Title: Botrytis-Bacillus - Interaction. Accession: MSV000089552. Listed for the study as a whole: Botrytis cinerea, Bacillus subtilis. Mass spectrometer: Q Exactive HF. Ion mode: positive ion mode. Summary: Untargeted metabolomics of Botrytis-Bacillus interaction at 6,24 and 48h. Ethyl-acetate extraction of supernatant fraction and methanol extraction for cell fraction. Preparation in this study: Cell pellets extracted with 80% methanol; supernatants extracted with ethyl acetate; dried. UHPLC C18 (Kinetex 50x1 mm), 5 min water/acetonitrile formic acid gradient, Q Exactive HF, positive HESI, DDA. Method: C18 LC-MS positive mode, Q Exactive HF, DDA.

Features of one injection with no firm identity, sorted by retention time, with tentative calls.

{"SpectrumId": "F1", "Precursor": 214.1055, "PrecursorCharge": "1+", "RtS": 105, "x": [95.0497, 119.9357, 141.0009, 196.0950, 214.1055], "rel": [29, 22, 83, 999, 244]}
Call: Mass differences fit H2O to 196.0950. C8H17NNaO4+; most likely C8H17NO4 as [M+Na]+. No structure assigned. A better scan would help confirm this.

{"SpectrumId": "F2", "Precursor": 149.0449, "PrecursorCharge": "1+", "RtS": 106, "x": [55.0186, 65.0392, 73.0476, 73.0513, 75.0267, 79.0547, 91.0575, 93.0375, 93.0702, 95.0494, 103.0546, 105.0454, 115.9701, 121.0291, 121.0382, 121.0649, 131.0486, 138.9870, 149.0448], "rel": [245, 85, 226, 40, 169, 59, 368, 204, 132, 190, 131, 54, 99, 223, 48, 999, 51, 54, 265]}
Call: By mass alone: 105.0454 C6H5N2+, 95.0494 C6H7O+, 79.0547 C6H7+. No confident formula. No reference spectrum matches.

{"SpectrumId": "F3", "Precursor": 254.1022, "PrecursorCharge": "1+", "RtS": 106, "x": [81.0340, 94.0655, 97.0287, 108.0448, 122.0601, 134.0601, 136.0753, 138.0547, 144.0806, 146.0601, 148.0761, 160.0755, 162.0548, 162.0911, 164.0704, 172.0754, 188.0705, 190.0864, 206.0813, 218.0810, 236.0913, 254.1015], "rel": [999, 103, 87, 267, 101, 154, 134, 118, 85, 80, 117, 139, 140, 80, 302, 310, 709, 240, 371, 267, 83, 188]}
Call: Mass differences fit 2 H2O to 218.0810, CH2O2 + H2O to 190.0864, C5H8O4 to 122.0601, C6H10O4 to 108.0448. Assigned ions: 188.0705 C11H10NO2+, 81.0340 C5H5O+. C12H16NO5+; most likely C12H15NO5 as [M+H]+. No structure assigned.
Possible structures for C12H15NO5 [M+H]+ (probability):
O=Cc1ccc2n1CC1(CC(O)C(CO)O1)OC2 0.27
O=Cc1ccc2n1CC1(CC(O)C(O)CO1)OC2 0.15
O=Cc1ccc2n1CC1(CC2)OC(O)C(CO)O1 0.05
other 0.53

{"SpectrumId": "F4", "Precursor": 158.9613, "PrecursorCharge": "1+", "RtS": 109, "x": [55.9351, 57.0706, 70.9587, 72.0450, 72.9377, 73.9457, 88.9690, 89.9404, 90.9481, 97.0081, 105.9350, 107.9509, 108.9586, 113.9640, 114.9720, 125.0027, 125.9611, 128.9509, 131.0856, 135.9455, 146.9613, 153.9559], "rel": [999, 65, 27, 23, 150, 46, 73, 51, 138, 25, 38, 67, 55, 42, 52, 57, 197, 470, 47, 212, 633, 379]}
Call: Likely inorganic or metal-containing ion.

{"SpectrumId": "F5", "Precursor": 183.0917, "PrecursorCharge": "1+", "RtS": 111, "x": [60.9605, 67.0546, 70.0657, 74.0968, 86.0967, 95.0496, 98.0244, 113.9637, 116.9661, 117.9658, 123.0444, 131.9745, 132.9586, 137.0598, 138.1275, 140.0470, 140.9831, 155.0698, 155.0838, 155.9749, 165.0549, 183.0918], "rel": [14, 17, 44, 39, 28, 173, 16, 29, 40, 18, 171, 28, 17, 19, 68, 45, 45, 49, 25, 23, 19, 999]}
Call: By mass alone: 86.0967 C5H12N+, 74.0968 C4H12N+. No confident formula. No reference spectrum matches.

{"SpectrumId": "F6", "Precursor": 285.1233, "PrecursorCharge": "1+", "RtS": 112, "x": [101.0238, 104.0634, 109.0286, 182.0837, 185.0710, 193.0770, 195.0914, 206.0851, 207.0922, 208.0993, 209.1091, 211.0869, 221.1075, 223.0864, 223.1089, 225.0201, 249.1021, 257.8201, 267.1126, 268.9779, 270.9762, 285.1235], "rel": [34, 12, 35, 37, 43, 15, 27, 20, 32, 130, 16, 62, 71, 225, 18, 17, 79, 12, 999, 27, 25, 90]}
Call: Mass differences fit H2O to 267.1126. Tentatively Fusarindole D, O=C(CCC(O)CO)c1nccc2c1[nH]c1ccccc12 or a related isomer (C16H16N2O3, [M+H]+).
Possible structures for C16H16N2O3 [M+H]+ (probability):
Fusarindole D, O=C(CCC(O)CO)c1nccc2c1[nH]c1ccccc12 0.31
Fusarindole E, O=C(c1nccc2c1[nH]c1ccccc12)C(O)CCCO 0.08
CC(O)C(O)CC(=O)c1nccc2c1[nH]c1ccccc12 (in silico) 0.03
other 0.58

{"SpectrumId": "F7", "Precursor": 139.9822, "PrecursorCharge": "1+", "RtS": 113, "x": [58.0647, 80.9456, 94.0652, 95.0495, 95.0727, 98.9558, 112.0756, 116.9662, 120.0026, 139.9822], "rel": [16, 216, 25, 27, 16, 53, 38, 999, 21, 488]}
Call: Likely inorganic or metal-containing ion.

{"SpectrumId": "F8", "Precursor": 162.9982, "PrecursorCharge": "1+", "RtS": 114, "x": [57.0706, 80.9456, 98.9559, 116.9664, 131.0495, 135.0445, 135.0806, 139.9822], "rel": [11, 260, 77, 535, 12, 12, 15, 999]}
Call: Likely inorganic or metal-containing ion.

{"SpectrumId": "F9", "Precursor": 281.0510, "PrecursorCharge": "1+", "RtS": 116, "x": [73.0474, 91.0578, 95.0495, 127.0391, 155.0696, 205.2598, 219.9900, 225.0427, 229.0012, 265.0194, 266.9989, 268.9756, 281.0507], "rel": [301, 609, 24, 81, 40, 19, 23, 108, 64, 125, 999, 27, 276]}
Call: Likely siloxane background ion.

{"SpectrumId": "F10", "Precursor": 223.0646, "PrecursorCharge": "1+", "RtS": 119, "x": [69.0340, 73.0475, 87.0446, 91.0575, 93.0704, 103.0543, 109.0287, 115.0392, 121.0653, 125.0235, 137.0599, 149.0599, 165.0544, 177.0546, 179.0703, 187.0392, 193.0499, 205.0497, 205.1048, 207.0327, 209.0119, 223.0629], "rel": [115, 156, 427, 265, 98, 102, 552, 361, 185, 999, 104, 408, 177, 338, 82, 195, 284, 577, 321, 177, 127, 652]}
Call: By mass alone: 121.0653 C8H9O+, 115.0392 C5H7O3+, 103.0543 C8H7+, 93.0704 C7H9+, 87.0446 C4H7O2+, 69.0340 C4H5O+. No confident formula. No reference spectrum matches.

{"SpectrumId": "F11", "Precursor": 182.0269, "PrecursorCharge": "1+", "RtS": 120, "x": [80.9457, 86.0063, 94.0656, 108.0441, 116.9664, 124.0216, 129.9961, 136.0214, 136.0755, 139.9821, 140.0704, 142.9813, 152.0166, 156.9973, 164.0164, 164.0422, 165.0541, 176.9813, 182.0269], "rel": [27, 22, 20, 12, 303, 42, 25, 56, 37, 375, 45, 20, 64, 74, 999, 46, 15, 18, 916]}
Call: Mass differences fit H2O to 164.0164. C8H8NO2S+; most likely C8H7NO2S as [M+H]+. No structure assigned.
Possible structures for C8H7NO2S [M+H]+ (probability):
OCc1ccc(-c2nccs2)o1 (in silico) 0.21
other 0.79

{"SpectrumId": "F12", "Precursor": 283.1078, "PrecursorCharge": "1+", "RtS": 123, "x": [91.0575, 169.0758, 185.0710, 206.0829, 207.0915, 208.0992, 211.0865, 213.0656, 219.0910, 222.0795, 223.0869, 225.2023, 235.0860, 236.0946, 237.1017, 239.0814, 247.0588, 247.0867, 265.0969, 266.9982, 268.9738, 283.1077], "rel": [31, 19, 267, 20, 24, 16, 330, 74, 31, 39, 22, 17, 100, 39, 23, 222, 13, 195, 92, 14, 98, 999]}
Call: Mass differences fit H2O to 265.0969, 2 H2O to 247.0867. Fragments: 265.0969 C16H13N2O2+, 247.0867 C16H11N2O+, 239.0814 C14H11N2O2+, 213.0656 C12H9N2O2+, 211.0865 C13H11N2O+, 185.0710 C11H9N2O+. C16H15N2O3+; most likely C16H14N2O3 as [M+H]+. No structure assigned.

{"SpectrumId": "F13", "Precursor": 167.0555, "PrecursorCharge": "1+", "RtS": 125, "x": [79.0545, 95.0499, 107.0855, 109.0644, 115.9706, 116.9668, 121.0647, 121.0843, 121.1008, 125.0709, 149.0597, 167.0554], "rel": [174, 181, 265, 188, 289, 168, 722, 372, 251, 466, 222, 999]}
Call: Likely inorganic or metal-containing ion. A better scan would help confirm this.

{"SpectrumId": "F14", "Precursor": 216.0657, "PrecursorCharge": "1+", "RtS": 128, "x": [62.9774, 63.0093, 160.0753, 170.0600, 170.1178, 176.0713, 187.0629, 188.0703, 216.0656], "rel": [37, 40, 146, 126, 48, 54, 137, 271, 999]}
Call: Mass differences fit CO to 188.0703, CH2O2 to 170.0600. C12H10NO3+; most likely C12H9NO3 as [M+H]+. No structure assigned.

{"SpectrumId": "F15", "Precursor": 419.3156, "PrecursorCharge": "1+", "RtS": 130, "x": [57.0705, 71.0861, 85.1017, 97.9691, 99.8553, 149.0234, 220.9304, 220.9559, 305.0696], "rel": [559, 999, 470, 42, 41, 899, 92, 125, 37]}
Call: Fragment formulas: 149.0234 C8H5O3+, 71.0861 C5H11+. C26H43O4+; most likely C26H42O4 as [M+H]+. No structure assigned.
Possible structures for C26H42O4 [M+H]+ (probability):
Diisononyl phthalate, CC(C)CCCCCCOC(=O)c1ccccc1C(=O)OCCCCCCC(C)C 0.30
Bis(3,5,5-trimethylhexyl) phthalate, CC(CCOC(=O)c1ccccc1C(=O)OCCC(C)CC(C)(C)C)CC(C)(C)C 0.05
bis(2,4-dimethylheptyl) benzene-1,2-dicarboxylate, CCCC(C)CC(C)COC(=O)c1ccccc1C(=O)OCC(C)CC(C)CCC 0.03
other 0.62

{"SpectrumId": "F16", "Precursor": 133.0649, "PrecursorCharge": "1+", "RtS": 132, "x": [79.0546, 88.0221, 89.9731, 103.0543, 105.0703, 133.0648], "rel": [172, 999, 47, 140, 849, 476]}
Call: Mass differences fit CO to 105.0703, CH2O to 103.0543. The ion is C9H9O+.

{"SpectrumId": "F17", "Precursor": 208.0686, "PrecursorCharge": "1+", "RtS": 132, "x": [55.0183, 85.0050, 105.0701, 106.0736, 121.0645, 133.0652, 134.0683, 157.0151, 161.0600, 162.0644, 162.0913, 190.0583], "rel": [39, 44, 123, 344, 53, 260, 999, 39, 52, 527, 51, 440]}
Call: Mass differences fit H2O to 190.0583, CH2O2 to 162.0644, C2H2O3 to 134.0683. The ion is C11H11O4+. What was isolated is the M+1 isotope of that ion.

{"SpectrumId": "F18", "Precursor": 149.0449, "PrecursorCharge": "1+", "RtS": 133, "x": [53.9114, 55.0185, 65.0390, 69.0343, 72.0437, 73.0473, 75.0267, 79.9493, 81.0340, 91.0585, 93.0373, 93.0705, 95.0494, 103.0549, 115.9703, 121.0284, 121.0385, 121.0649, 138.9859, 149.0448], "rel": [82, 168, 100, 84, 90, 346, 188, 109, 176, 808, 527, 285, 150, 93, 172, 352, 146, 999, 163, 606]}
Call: By mass alone: 95.0494 C6H7O+, 81.0340 C5H5O+. No confident formula. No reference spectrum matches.

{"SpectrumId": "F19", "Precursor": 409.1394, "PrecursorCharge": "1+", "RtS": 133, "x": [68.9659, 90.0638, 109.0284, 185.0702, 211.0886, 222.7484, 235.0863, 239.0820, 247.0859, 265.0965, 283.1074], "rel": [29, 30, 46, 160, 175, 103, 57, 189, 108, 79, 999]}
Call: Fragments: 283.1074 C16H15N2O3+, 239.0820 C14H11N2O2+. Ion formula probably C22H21N2O6+.

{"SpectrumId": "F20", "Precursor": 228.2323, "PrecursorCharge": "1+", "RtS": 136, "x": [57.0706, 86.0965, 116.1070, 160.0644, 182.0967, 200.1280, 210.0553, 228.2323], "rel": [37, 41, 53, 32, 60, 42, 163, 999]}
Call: The ion is C14H30NO+. A better scan would help confirm this.

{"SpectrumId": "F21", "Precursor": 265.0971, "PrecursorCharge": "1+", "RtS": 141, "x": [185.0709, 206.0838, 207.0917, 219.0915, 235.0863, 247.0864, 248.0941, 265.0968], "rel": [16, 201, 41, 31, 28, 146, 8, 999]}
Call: Mass differences fit H2O to 247.0864, CH2O to 235.0863, CH2O2 to 219.0915. [M+H]+ of C16H12N2O2, probably Perlolyrine, OCc1ccc(-c2nccc3c2[nH]c2ccccc23)o1.
Possible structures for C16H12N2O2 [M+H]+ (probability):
Perlolyrine, OCc1ccc(-c2nccc3c2[nH]c2ccccc23)o1 0.74
other 0.26

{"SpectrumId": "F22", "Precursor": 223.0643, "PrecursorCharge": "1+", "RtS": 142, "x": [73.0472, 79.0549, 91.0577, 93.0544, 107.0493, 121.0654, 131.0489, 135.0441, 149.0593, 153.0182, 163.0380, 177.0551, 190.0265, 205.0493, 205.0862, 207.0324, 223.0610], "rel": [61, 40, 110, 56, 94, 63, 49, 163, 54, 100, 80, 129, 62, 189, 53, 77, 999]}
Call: By mass alone: 121.0654 C8H9O+, 107.0493 C7H7O+, 93.0544 C3H9O3+. No confident formula. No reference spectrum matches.
